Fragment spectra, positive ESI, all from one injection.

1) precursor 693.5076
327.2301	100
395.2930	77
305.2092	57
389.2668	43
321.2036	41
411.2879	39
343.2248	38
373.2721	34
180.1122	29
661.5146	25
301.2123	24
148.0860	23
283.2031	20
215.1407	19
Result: Ranked ion formulas (unconfirmed): C42H70NaO6+ 0.13. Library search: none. It comes off at 11.7 min.

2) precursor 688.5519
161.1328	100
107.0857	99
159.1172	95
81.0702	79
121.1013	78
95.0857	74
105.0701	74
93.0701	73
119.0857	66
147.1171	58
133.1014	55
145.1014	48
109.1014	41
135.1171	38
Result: Ranked ion formulas (unconfirmed): C42H74NO6+ 0.90. If right, neutral C42H70O6, [M+NH4]+. Assuming C42H74NO6+: peaks explained: 161.1328 C12H17+, 159.1172 C12H15+, 147.1171 C11H15+, 145.1014 C11H13+, 135.1171 C10H15+, 133.1014 C10H13+, 121.1013 C9H13+, 119.0857 C9H11+, 109.1014 C8H13+, 107.0857 C8H11+, 105.0701 C8H9+, 95.0857 C7H11+, 93.0701 C7H9+, 81.0702 C6H9+. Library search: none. It comes off at 11.7 min.

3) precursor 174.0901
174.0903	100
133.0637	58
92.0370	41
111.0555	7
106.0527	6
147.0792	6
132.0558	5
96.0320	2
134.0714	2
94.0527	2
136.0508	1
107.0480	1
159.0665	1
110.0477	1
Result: Mass differences fit HCN to 147.0792. No formula scored well. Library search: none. It comes off at 11.8 min.

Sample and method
Instrument: Q Exactive
Study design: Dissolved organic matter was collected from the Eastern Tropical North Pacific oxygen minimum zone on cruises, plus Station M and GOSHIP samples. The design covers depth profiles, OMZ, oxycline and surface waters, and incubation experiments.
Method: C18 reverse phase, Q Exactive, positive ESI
Run type: blank
Title: Lab ETNP 2017 and 2018
MassIVE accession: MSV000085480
